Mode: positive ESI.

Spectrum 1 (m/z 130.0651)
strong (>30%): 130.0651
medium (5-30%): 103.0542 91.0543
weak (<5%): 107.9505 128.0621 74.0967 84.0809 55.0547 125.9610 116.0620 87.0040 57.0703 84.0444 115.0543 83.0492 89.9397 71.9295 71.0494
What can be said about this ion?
The ion is C9H8N+. tR 226 s.

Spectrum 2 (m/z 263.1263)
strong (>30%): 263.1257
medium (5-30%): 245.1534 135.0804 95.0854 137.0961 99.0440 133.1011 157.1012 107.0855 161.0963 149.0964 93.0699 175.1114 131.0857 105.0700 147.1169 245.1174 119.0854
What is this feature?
Low-mass fragments fit 157.1012 C12H13+, 149.0964 C10H13O+, 147.1169 C11H15+, 137.0961 C9H13O+, 135.0804 C9H11O+, 133.1011 C10H13+, 131.0857 C10H11+, 119.0854 C9H11+, 107.0855 C8H11+, 105.0700 C8H9+, 99.0440 C5H7O2+, 95.0854 C7H11+, 93.0699 C7H9+. No confident formula. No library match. tR 204 s.

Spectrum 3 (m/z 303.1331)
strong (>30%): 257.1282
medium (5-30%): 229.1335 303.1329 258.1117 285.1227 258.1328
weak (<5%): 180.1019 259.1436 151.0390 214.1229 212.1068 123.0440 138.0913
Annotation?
Likely formula C16H18N2O4 ([M+H]+, ion C16H19N2O4+). This scan alone may not settle the call. (p = 0.74). tR 199 s.
Annotated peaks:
- 303.1329 = C16H19N2O4+ (precursor)
- 285.1227 = C16H17N2O3+
- 259.1436 = C15H19N2O2+
- 258.1117 = C15H16NO3+
- 257.1282 = C15H17N2O2+
- 229.1335 = C14H17N2O+
- 180.1019 = C10H14NO2+
Candidates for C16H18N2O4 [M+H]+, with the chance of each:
- C=CC1=C(C)C(=CC2=C(C)C(CCC(=O)O)C(=O)N2)NC1=O (0.07)
- CCC1=C(C)C(=O)NC1=CC1=NC(=O)C(CCC(=O)O)=C1C (in silico) (0.05)
- not listed (0.88)

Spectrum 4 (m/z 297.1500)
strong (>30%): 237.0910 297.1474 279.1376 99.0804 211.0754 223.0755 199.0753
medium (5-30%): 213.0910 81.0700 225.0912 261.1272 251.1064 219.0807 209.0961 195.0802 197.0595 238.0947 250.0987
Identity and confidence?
Low-mass fragments fit 99.0804 C6H11O+, 81.0700 C6H9+. No confident formula. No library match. tR 207 s.

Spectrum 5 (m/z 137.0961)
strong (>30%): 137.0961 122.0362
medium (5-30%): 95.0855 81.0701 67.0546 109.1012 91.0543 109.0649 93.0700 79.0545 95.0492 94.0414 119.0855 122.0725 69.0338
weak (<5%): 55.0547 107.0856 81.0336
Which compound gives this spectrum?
The ion is C9H13O+. (p = 1.00). tR 214 s.
Annotated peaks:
- 137.0961 = C9H13O+ (precursor)
- 122.0725 = C8H10O+•
- 119.0855 = C9H11+
- 109.1012 = C8H13+
- 109.0649 = C7H9O+
- 107.0856 = C8H11+
- 95.0855 = C7H11+
- 95.0492 = C6H7O+
- 94.0414 = C6H6O+•
- 93.0700 = C7H9+
- 91.0543 = C7H7+
- 81.0701 = C6H9+
- 81.0336 = C5H5O+
- 79.0545 = C6H7+
- 69.0338 = C4H5O+
- 67.0546 = C5H7+
- 55.0547 = C4H7+

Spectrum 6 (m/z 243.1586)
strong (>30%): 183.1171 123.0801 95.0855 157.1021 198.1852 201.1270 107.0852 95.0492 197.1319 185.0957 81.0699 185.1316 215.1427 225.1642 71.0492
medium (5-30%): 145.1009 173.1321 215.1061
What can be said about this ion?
Ion formula probably C13H23O4+. This ion alone may not settle the call. (p = 0.83). tR 199 s.
Annotated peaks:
- 145.1009 = C11H13+
- 123.0801 = C8H11O+
- 107.0852 = C8H11+
- 95.0855 = C7H11+
- 95.0492 = C6H7O+
- 81.0699 = C6H9+
- 71.0492 = C4H7O+

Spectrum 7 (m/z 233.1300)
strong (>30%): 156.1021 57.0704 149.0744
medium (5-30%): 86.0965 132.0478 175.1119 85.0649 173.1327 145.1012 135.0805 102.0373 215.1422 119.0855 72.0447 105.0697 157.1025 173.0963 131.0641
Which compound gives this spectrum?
Low-mass fragments fit 156.1021 C8H14NO2+, 145.1012 C11H13+, 135.0805 C9H11O+, 119.0855 C9H11+, 105.0697 C8H9+, 86.0965 C5H12N+, 85.0649 C5H9O+, 72.0447 C3H6NO+, 57.0704 C4H9+. Commonly read as 86.0965 (leucine or isoleucine immonium), though other structures fit. No confident formula. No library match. tR 225 s.

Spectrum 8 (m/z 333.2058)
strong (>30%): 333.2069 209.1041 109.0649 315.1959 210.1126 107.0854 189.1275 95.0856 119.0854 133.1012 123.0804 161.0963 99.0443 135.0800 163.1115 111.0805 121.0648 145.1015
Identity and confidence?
The ion is C20H29O4+. (p = 1.00). tR 205 s.
Annotated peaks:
- 333.2069 = C20H29O4+ (precursor)
- 315.1959 = C20H27O3+
- 189.1275 = C13H17O+
- 163.1115 = C11H15O+
- 161.0963 = C11H13O+
- 145.1015 = C11H13+
- 135.0800 = C9H11O+
- 133.1012 = C10H13+
- 123.0804 = C8H11O+
- 121.0648 = C8H9O+
- 119.0854 = C9H11+
- 111.0805 = C7H11O+
- 109.0649 = C7H9O+
- 107.0854 = C8H11+
- 99.0443 = C5H7O2+
- 95.0856 = C7H11+

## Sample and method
Organism: Homo sapiens
Acquired on: Q Exactive
Preparation in this study: Stool extracted with ethanol-water (9:1); reverse-phase C18 LC-MS/MS on a Q Exactive, positive electrospray mode, 5 uL injection.
Material: stool
Treatment: sleep restriction/sleep loss
Time: visit 1
Method: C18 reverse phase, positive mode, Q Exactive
Extract: ethanol-water (9:1)
Project: ONR Primary - Stool
Tags: metabolomics, GNPS, Humans, Sleep
